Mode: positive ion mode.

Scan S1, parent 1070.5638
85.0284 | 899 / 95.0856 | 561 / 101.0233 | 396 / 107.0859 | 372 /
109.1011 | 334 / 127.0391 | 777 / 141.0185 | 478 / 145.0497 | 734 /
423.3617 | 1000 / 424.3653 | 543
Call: Low-mass fragments fit 145.0497 C6H9O4+, 141.0185 C6H5O4+, 127.0391 C6H7O3+, 109.1011 C8H13+, 107.0859 C8H11+, 101.0233 C4H5O3+, 95.0856 C7H11+, 85.0284 C4H5O2+. Eluted at 375 s.

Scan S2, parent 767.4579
81.0699 | 341 = C6H9+ / 95.0855 | 771 = C7H11+ / 107.0855 | 467 = C8H11+ / 109.1012 | 575 = C8H13+ /
119.0856 | 376 = C9H11+ / 121.1013 | 409 = C9H13+ / 141.0183 | 791 = C6H5O4+ / 203.1795 | 375 = C15H23+ /
423.3615 | 924 = C30H47O+ / 441.3723 | 1000 = C30H49O2+
Call: Likely Soyasaponin IV, CC1(C)CC(O)C2(C)CCC3(C)C(=CCC4C5(C)CCC(OC6OC(C(=O)O)C(O)C(O)C6OC6OCC(O)C(O)C6O)C(C)(CO)C5CCC43C)C2C1 or a close isomer (C41H66O13, [M+H]+). Likely class: Prenol lipids. Eluted at 368 s.
Possible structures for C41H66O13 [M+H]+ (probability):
  0.18 Soyasaponin IV, CC1(C)CC(O)C2(C)CCC3(C)C(=CCC4C5(C)CCC(OC6OC(C(=O)O)C(O)C(O)C6OC6OCC(O)C(O)C6O)C(C)(CO)C5CCC43C)C2C1
  0.82 not listed

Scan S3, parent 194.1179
50.0749 | 55 / 56.9714 | 56 / 58.0654 | 253 = C3H8N+ (loss of C8H8O2) / 79.9888 | 71 /
82.0882 | 76 / 107.0493 | 111 = C7H7O+ (loss of C4H9NO) / 135.0441 | 936 = C8H7O2+ (loss of C3H9N) / 194.1176 | 1000 = precursor
Call: Tentatively (4-carboxyphenyl)methyl-trimethylazanium, C[N+](C)(C)Cc1ccc(C(=O)O)cc1 (C11H16NO2, [M]+). Eluted at 429 s.
Possible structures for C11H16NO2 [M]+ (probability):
  0.57 (4-carboxyphenyl)methyl-trimethylazanium, C[N+](C)(C)Cc1ccc(C(=O)O)cc1
  0.06 (3-carboxyphenyl)methyl-trimethylazanium, C[N+](C)(C)Cc1cccc(C(=O)O)c1
  0.37 not listed

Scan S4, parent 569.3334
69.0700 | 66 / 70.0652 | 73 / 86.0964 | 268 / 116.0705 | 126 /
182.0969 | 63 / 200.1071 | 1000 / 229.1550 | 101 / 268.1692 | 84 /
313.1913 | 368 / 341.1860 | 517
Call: Low-mass fragments fit 116.0705 C5H10NO2+, 86.0964 C5H12N+, 70.0652 C4H8N+, 69.0700 C5H9+. Formula candidates: C31H45N4O6+ 0.11. Eluted at 365 s.

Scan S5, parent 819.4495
185.0425 | 70 = C6H10NaO5+ / 195.9368 | 51 / 269.0626 | 124 = C10H14NaO7+ / 299.0734 | 89 = C11H16NaO8+ /
343.0631 | 57 = C12H16NaO10+ / 361.0737 | 163 = C12H18NaO11+ / 406.8954 | 63 / 647.8914 | 52 /
727.9734 | 59 / 819.4481 | 1000 = precursor
Call: Likely formula C42H68O14 ([M+Na]+, ion C42H68NaO14+). Eluted at 365 s.
Possible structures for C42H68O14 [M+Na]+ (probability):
  0.46 Soyasaponin III, CC1(C)CC(O)C2(C)CCC3(C)C(=CCC4C5(C)CCC(OC6OC(C(=O)O)C(O)C(O)C6OC6OC(CO)C(O)C(O)C6O)C(C)(CO)C5CCC43C)C2C1
  0.09 CC1(C)CC2C3=CCC4C5(C)CCC(OC6OC(C(=O)O)C(O)C(O)C6OC6OC(CO)C(O)C(O)C6O)C(C)(CO)C5CCC4(C)C3(C)CCC2(C)CC1O
  0.03 CC1(C)CCC2(CO)C(O)CC3(C)C(=CCC4C5(C)CCC(OC6OC(C(=O)O)C(O)C(O)C6OC6OC(CO)C(O)C(O)C6O)C(C)(C)C5CCC43C)C2C1
  0.42 not listed

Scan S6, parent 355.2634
81.0699 | 126 = C6H9+ / 93.0700 | 126 = C7H9+ / 95.0855 | 128 = C7H11+ / 105.0699 | 144 = C8H9+ /
107.0856 | 126 = C8H11+ / 111.0443 | 118 = C6H7O2+ / 119.0857 | 139 = C9H11+ / 133.1012 | 142 = C10H13+ /
261.0215 | 361 / 355.2628 | 1000 = precursor
Call: The ion is C24H35O2+. Likely class: Steroids and steroid derivatives. May be an in-source fragment. Eluted at 362 s.

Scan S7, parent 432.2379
69.0335 | 76 = C4H5O+ / 83.0492 | 51 = C5H7O+ / 85.0284 | 61 = C4H5O2+ / 91.0543 | 38 /
93.0700 | 113 = C7H9+ / 105.0700 | 1000 = C8H9+ / 121.0648 | 273 = C8H9O+ / 129.0544 | 30 /
267.1230 | 46 = C14H19O5+ (loss of C10H15NO) / 387.1819 | 81 = C22H27O6+ (loss of C2H7N)
Call: Best ion formula, uncertain: C24H34NO6+. Eluted at 367 s.

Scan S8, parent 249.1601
61.8512 | 28 / 71.2130 | 33 / 86.0965 | 1000 = C5H12N+ (loss of C9H9NO2) / 91.1570 | 134 /
97.3068 | 31 / 249.1598 | 105 = precursor
Call: Best ion formula, uncertain: C14H21N2O2+. This scan alone may not settle the call. Eluted at 425 s.
Possible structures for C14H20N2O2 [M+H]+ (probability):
  0.10 N-(4-acetylphenyl)-2-(diethylamino)acetamide, CCN(CC)CC(=O)Nc1ccc(C(C)=O)cc1
  0.90 not listed

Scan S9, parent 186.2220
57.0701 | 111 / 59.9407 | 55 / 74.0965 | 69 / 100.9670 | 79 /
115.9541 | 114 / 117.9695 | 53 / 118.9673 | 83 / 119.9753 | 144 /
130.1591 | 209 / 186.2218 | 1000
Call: The ion is C12H28N+. Eluted at 420 s.

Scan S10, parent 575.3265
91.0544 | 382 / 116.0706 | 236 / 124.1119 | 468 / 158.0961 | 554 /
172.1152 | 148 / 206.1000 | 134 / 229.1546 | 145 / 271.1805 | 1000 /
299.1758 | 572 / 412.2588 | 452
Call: Low-mass fragments fit 158.0961 C11H12N+, 124.1119 C8H14N+, 116.0706 C5H10NO2+, 91.0544 C7H7+. Formula candidates: C30H47N4O5S+ 0.14. Eluted at 396 s.

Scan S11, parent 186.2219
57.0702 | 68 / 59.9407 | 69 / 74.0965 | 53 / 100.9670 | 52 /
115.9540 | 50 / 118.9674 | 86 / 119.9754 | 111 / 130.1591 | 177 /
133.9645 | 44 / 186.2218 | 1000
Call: The ion is C12H28N+. Eluted at 400 s.

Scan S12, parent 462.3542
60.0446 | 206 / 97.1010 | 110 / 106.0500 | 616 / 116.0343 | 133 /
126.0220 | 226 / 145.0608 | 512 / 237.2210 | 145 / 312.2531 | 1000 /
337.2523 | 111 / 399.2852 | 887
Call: Low-mass fragments fit 145.0608 C5H9N2O3+, 116.0343 C4H6NO3+, 106.0500 C3H8NO3+, 97.1010 C7H13+, 60.0446 C2H6NO+. Formula candidates: C23H48N3O6+ 0.17. Eluted at 433 s.

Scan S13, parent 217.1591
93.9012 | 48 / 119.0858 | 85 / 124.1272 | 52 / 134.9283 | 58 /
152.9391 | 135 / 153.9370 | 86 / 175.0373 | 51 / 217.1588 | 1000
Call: Best ion formula, uncertain: C15H21O+. Eluted at 390 s.

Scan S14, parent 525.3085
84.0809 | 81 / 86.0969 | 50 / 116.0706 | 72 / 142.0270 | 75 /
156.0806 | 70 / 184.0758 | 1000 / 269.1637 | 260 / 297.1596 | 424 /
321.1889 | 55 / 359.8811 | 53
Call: Low-mass fragments fit 156.0806 C11H10N+, 116.0706 C5H10NO2+, 84.0809 C5H10N+. Eluted at 401 s.

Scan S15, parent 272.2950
57.0702 | 167 = C4H9+ / 61.0045 | 43 / 62.0603 | 101 = C2H8NO+ / 69.0701 | 46 = C5H9+ /
71.0857 | 50 = C5H11+ / 155.9425 | 48 / 254.2839 | 287 = C17H36N+ (loss of H2O) / 272.2946 | 1000 = precursor
Call: A weak lead: SPB 17:0;O, C17H37NO, [M+H]+. Eluted at 393 s.

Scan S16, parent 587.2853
122.0605 | 82 = C7H8NO+ / 180.1025 | 433 = C10H14NO2+ / 225.1036 | 97 / 239.1172 | 98 = C15H15N2O+ /
297.1232 | 194 = C17H17N2O3+ / 299.1386 | 1000 = C17H19N2O3+ / 301.1548 | 310 = C17H21N2O3+ / 464.2180 | 388 = C26H30N3O5+ (loss of C7H9NO) /
465.2224 | 301 / 484.2969 | 89 = C31H38N3O2+ (loss of C2HNO4)
Call: Likely formula C33H38N4O6 ([M+H]+, ion C33H39N4O6+). Likely class: Tetrapyrroles and derivatives. Eluted at 421 s.
Possible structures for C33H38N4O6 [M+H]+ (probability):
  0.46 C=CC1=C(C)C(=Cc2[nH]c(Cc3[nH]c(CC4NC(=O)C(C)=C4C=C)c(C)c3CCC(=O)O)c(CCC(=O)O)c2C)NC1=O
  0.04 C=CC1=C(C)C(=Cc2[nH]c(Cc3[nH]c(CC4NC(=O)C(C)=C4C=C)c(C)c3CCOC=O)c(CCC(=O)O)c2C)NC1=O
  0.03 C=CC1=C(C)C(Cc2[nH]c(C3CC(=O)c4c3[nH]c(Cc3[nH]c(C=O)c(C)c3CCO)c4C)c(CCC(=O)O)c2C)NC1=O
  0.47 not listed

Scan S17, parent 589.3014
180.1018 | 442 = C10H14NO2+ / 273.1598 | 106 = C16H21N2O2+ / 299.1389 | 428 = C17H19N2O3+ / 300.1417 | 100 /
301.1543 | 1000 = C17H21N2O3+ / 349.0277 | 66 / 464.2153 | 70 / 465.2189 | 67 = C30H29N2O3+ (loss of C3H12N2O3) /
466.2324 | 271 = C26H32N3O5+ (loss of C7H9NO) / 467.2372 | 201
Call: Likely formula C33H40N4O6 ([M+H]+, ion C33H41N4O6+). Likely class: Tetrapyrroles and derivatives. Eluted at 425 s.
Possible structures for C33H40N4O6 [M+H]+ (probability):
  0.30 C=CC1=C(C)C(Cc2[nH]c(Cc3[nH]c(CC4NC(=O)C(C)=C4C=C)c(C)c3CCC(=O)O)c(CCC(=O)O)c2C)NC1=O
  0.03 C=CC1=C(C)C(Cc2[nH]c(Cc3[nH]c(CC4NC(=O)C(C=C)=C4C)c(C)c3CCC(=O)O)c(CCC(=O)O)c2C)NC1=O (in silico)
  0.67 not listed

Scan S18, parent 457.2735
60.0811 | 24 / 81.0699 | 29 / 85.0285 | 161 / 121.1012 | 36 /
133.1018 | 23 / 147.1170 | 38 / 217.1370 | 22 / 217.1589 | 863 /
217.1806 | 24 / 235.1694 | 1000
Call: Low-mass fragments fit 85.0285 C4H5O2+. Formula candidates: C31H37O3+ 0.38. Eluted at 384 s.

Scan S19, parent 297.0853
67.0544 | 194 = C5H7+ / 81.0699 | 216 = C6H9+ / 83.0856 | 109 = C6H11+ / 84.0809 | 313 = C5H10N+ /
95.0855 | 140 = C7H11+ / 126.0550 | 178 = C6H8NO2+ (loss of C8H4F3N) / 264.0498 | 196 = C13H7F3N2O+• / 279.0739 | 1000 = C14H10F3N2O+ (loss of H2O) /
279.2314 | 463 / 297.0836 | 761 = precursor
Call: Tentatively Flunixin, Cc1c(Nc2ncccc2C(=O)O)cccc1C(F)(F)F (C14H11F3N2O2, [M+H]+). Likely class: Benzene and substituted derivatives. Eluted at 426 s.
Possible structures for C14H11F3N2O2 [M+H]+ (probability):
  0.58 Flunixin, Cc1c(Nc2ncccc2C(=O)O)cccc1C(F)(F)F
  0.04 Cc1ccc(C(F)(F)F)cc1Nc1ncccc1C(=O)O
  0.38 not listed

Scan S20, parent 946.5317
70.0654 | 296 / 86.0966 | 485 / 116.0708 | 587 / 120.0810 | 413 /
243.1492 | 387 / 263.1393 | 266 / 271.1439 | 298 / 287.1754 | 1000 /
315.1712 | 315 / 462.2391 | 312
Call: Low-mass fragments fit 120.0810 C8H10N+, 116.0708 C5H10NO2+, 86.0966 C5H12N+, 70.0654 C4H8N+. Eluted at 385 s.

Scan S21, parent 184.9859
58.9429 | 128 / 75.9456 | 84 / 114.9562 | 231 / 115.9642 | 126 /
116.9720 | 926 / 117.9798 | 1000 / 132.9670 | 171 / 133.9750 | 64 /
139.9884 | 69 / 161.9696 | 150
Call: Likely inorganic or metal-containing ion. Eluted at 420 s.

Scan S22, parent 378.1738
57.0701 | 165 = C4H9+ / 84.0444 | 157 = C4H6NO+ / 135.0111 | 376 = C4H7O3S+ / 144.0656 | 290 = C6H10NO3+ /
176.0378 | 1000 = C6H10NO3S+ / 177.0369 | 254 = C10H9OS+ / 203.0525 | 263 = C12H11OS+ (loss of C8H17NO3) / 218.0754 | 170 = C13H14OS+• /
233.0995 | 557 = C14H17OS+ (loss of C6H11NO3) / 259.1155 | 126 = C16H19OS+ (loss of C4H9NO3)
Call: Likely formula C20H27NO4S ([M+H]+, ion C20H28NO4S+). Eluted at 369 s.

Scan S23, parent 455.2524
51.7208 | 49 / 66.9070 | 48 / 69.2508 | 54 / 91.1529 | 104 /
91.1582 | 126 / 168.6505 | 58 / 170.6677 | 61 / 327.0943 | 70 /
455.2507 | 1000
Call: The ion is C21H40KN2O6+. This ion alone may not settle the call. Eluted at 429 s.

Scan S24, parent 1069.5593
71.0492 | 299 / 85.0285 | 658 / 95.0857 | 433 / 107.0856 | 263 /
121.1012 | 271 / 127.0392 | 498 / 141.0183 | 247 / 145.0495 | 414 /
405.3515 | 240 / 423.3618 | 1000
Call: Low-mass fragments fit 141.0183 C6H5O4+, 127.0392 C6H7O3+, 121.1012 C9H13+, 107.0856 C8H11+, 95.0857 C7H11+, 85.0285 C4H5O2+, 71.0492 C4H7O+. Eluted at 375 s.

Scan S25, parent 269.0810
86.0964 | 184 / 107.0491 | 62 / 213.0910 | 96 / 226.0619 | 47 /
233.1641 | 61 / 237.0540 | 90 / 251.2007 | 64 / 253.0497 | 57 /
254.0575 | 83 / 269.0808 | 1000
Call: Mass differences fit CH4O to 237.0540. Low-mass fragments fit 107.0491 C7H7O+, 86.0964 C5H12N+. Eluted at 384 s.

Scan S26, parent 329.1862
84.0807 | 312 = C5H10N+ / 91.0543 | 49 = C7H7+ / 158.0965 | 291 = C11H12N+ (loss of C8H13NO3) / 170.0969 | 94 = C12H12N+ (loss of C7H13NO3) /
224.1431 | 461 = C16H18N+ (loss of C3H7NO3) / 226.1593 | 82 = C16H20N+ (loss of C3H5NO3) / 242.1536 | 175 = C16H20NO+ (loss of C3H5NO2) / 287.1748 | 246 = C17H23N2O2+ (loss of C2H2O) /
293.2119 | 49 / 329.1855 | 1000 = precursor
Call: Likely formula C19H24N2O3 ([M+H]+, ion C19H25N2O3+). Likely class: Carboxylic acids and derivatives. Eluted at 360 s.

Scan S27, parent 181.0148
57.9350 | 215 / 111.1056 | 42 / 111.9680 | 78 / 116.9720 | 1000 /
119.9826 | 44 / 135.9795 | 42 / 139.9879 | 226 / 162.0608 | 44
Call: Likely inorganic or metal-containing ion. Eluted at 400 s.

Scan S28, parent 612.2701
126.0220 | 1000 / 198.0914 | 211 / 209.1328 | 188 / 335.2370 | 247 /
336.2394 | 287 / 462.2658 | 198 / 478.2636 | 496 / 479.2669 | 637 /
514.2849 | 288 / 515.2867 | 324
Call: Likely formula C26H43NO10S2 ([M+NH4]+, ion C26H47N2O10S2+). The selected precursor is its M+1 isotope peak. Eluted at 380 s.

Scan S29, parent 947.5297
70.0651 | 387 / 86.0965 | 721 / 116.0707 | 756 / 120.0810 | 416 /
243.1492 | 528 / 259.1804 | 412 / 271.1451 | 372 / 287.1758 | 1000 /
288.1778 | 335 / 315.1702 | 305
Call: Low-mass fragments fit 120.0810 C8H10N+, 116.0707 C5H10NO2+, 86.0965 C5H12N+, 70.0651 C4H8N+. Eluted at 385 s.

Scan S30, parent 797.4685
81.0699 | 364 = C6H9+ / 85.0285 | 512 = C4H5O2+ / 95.0856 | 644 = C7H11+ / 107.0856 | 384 = C8H11+ /
109.1013 | 509 = C8H13+ / 119.0856 | 369 = C9H11+ / 121.1012 | 362 = C9H13+ / 141.0183 | 1000 = C6H5O4+ /
423.3618 | 928 = C30H47O+ / 441.3725 | 844 = C30H49O2+
Call: [M+H]+ of C42H68O14; a weak lead is Soyasaponin III, CC1(C)CC(O)C2(C)CCC3(C)C(=CCC4C5(C)CCC(OC6OC(C(=O)O)C(O)C(O)C6OC6OC(CO)C(O)C(O)C6O)C(C)(CO)C5CCC43C)C2C1 or something close to it. Eluted at 367 s.
Possible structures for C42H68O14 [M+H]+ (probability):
  0.29 Soyasaponin III, CC1(C)CC(O)C2(C)CCC3(C)C(=CCC4C5(C)CCC(OC6OC(C(=O)O)C(O)C(O)C6OC6OC(CO)C(O)C(O)C6O)C(C)(CO)C5CCC43C)C2C1
  0.71 not listed

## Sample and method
Source: Mus musculus
Mass spectrometer: Q Exactive
Run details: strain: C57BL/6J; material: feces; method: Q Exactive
Project: Hyperglycemic Gut Antibiotic Resilience
MassIVE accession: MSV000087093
